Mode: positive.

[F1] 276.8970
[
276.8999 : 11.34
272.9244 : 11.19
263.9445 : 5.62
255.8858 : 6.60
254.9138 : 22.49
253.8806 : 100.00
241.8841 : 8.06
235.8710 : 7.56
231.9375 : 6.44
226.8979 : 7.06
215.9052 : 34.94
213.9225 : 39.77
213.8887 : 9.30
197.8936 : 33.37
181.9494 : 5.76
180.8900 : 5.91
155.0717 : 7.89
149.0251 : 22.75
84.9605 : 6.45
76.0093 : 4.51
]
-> Likely inorganic or metal-containing ion. tR 0.2 min.

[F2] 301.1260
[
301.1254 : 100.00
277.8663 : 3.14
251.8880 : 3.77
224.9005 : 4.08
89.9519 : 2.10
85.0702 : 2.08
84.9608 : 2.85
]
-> Best ion formula, uncertain: C12H22NaO7+. This scan alone may not settle the call. tR 0.2 min.

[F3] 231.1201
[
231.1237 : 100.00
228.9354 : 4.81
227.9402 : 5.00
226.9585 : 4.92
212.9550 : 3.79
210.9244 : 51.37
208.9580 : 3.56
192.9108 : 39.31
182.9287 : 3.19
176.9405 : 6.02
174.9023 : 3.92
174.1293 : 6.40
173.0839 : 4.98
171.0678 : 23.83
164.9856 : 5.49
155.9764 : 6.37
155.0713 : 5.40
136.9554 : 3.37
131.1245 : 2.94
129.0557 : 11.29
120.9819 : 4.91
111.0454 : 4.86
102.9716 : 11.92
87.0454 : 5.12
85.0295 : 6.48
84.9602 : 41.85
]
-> Best ion formula, uncertain: C9H20NaO5+. This scan alone may not settle the call. Much of the strong signal is not assigned to this ion. tR 0.2 min.

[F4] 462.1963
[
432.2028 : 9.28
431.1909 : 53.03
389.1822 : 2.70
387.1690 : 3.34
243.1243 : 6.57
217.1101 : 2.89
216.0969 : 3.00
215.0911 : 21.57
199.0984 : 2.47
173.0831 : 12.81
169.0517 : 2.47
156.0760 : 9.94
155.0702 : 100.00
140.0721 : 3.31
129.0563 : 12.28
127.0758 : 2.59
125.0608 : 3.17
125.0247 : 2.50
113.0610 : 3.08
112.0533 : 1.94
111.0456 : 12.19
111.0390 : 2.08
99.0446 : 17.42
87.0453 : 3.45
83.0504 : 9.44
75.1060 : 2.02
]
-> Candidate ion formulas, none certain: C20H32NO11+ 0.45. tR 0.1 min.

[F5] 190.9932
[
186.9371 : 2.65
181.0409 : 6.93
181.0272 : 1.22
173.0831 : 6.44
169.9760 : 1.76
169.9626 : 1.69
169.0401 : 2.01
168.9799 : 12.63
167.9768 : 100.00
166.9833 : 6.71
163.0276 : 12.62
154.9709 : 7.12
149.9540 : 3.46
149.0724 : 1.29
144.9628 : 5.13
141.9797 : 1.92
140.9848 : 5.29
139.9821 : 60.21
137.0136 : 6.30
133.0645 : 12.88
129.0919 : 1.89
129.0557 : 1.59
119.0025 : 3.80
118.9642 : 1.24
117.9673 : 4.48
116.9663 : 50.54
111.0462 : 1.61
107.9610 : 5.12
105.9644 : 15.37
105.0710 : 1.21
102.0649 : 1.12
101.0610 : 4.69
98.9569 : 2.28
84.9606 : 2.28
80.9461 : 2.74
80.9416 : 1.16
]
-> Likely inorganic or metal-containing ion. tR 0.2 min.

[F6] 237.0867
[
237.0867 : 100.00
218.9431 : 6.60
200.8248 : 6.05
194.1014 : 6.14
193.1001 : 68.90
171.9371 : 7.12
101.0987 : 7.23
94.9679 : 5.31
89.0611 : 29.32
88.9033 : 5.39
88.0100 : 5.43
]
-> Low-mass fragments fit 89.0611 C4H9O2+. Often a marker: 89.0611 (polyethylene glycol unit); isomers are possible. Candidate ion formulas, none certain: C9H18O5P+ 0.14. tR 0.1 min.

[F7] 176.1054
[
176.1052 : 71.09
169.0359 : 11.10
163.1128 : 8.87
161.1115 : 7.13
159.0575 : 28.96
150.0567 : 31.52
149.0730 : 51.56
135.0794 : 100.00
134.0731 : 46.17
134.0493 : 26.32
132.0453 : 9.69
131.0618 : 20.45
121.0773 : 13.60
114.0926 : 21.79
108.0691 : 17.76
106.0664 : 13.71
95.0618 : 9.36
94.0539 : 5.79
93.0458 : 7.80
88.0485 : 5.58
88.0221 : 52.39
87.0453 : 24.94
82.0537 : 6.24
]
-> Best ion formula, uncertain: C11H14NO+. This scan alone may not settle the call. tR 0.1 min.

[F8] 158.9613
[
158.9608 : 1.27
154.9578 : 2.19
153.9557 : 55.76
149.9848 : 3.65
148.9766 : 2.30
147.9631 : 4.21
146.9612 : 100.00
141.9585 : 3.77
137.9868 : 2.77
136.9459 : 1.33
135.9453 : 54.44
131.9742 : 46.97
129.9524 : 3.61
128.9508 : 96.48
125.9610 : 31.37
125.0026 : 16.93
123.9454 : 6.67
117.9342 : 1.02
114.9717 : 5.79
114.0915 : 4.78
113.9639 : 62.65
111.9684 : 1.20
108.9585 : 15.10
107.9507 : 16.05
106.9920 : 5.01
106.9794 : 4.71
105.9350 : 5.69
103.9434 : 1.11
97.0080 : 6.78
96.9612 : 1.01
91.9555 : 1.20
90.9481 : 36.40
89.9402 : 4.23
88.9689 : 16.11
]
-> Likely inorganic or metal-containing ion. tR 0.2 min.

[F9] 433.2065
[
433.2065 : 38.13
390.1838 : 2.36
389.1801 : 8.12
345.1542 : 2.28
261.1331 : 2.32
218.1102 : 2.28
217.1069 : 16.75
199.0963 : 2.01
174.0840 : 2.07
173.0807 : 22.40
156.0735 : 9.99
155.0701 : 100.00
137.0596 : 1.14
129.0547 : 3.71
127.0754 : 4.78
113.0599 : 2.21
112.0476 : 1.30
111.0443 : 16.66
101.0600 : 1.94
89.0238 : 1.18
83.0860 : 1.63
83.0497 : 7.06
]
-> Fragments: 389.1801 C18H29O9+, 217.1069 C10H17O5+, 111.0443 C6H7O2+, 83.0497 C5H7O+. [M+H]+ of C20H32O10; best candidate, uncertain: 1,4,7,14,17,20-hexaoxacyclohexacosane-8,13,21,26-tetrone, O=C1CCCCC(=O)OCCOCCOC(=O)CCCCC(=O)OCCOCCO1. tR 0.1 min.
Structure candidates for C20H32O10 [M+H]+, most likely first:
0.67 1,4,7,14,17,20-hexaoxacyclohexacosane-8,13,21,26-tetrone, O=C1CCCCC(=O)OCCOCCOC(=O)CCCCC(=O)OCCOCCO1
0.33 something else

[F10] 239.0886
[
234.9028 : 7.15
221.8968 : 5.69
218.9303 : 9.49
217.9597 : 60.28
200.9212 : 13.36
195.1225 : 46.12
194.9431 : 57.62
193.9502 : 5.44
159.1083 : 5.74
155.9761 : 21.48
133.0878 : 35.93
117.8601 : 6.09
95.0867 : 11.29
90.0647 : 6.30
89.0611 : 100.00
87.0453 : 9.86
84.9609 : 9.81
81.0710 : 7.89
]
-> Low-mass fragments fit 95.0867 C7H11+, 89.0611 C4H9O2+, 87.0453 C4H7O2+, 81.0710 C6H9+. Often a marker: 89.0611 (polyethylene glycol unit); isomers are possible. tR 0.2 min.

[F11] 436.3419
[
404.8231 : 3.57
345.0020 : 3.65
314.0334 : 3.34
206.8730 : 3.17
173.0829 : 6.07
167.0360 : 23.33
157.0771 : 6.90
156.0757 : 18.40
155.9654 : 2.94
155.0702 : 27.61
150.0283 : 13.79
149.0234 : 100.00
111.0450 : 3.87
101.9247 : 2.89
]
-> Ion C26H46NO4+, likely [M+NH4]+ of C26H42O4; structure open. Likely class: Benzene and substituted derivatives. This scan alone may not settle the call. tR 0.2 min.
Structure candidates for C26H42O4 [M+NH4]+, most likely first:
0.07 Dinonyl phthalate, CCCCCCCCCOC(=O)c1ccccc1C(=O)OCCCCCCCCC
0.03 dinonan-2-yl benzene-1,3-dicarboxylate, CCCCCCCC(C)OC(=O)c1cccc(C(=O)OC(C)CCCCCCC)c1
0.90 something else

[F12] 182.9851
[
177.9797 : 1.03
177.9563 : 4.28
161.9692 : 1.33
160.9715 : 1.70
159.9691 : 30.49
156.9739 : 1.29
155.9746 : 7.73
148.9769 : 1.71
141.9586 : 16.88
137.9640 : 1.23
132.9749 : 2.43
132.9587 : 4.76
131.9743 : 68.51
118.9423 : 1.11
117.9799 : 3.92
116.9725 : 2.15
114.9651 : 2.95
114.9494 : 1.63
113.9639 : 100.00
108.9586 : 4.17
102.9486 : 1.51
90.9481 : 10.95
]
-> Likely inorganic or metal-containing ion. tR 0.2 min.

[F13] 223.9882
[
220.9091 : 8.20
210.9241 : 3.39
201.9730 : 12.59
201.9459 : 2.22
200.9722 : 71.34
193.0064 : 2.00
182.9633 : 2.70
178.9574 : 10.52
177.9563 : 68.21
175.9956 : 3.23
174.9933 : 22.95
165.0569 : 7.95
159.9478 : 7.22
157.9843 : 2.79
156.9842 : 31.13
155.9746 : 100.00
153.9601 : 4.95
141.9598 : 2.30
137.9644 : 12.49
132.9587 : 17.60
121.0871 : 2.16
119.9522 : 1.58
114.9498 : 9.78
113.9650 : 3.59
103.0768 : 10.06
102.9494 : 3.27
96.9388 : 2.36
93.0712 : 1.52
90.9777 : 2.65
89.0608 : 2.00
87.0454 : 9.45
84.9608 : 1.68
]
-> Likely inorganic or metal-containing ion. tR 0.2 min.

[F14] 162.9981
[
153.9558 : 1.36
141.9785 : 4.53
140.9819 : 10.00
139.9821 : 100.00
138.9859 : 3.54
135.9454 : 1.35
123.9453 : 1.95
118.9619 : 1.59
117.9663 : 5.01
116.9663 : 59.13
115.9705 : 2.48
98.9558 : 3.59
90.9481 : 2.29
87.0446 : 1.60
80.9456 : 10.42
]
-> Likely inorganic or metal-containing ion. tR 0.2 min.

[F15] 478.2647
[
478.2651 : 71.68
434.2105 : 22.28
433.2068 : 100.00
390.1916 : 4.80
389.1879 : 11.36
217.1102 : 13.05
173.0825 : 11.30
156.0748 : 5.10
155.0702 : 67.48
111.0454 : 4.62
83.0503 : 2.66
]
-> Precursor loses C2H7N to 433.2068. Candidate ion formulas, none certain: C22H40NO10+ 0.33. tR 0.2 min.

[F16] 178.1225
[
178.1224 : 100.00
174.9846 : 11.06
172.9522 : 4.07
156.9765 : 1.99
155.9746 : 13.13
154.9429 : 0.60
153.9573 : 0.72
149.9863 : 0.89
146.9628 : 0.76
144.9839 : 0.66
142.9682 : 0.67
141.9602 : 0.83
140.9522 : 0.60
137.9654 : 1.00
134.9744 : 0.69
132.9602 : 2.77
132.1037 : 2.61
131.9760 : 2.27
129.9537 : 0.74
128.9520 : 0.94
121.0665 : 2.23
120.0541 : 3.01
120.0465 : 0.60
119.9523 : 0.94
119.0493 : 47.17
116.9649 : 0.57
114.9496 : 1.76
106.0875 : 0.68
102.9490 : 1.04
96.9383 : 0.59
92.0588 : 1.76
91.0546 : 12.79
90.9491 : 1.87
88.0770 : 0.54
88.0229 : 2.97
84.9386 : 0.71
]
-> Precursor loses C3H9N to 119.0493. Fragments: 121.0665 C8H9O+, 119.0493 C8H7O+, 91.0546 C7H7+. Best ion formula, uncertain: C11H16NO+. tR 0.2 min.

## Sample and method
Species: Homo sapiens
Mass spectrometer: Q Exactive
Preparation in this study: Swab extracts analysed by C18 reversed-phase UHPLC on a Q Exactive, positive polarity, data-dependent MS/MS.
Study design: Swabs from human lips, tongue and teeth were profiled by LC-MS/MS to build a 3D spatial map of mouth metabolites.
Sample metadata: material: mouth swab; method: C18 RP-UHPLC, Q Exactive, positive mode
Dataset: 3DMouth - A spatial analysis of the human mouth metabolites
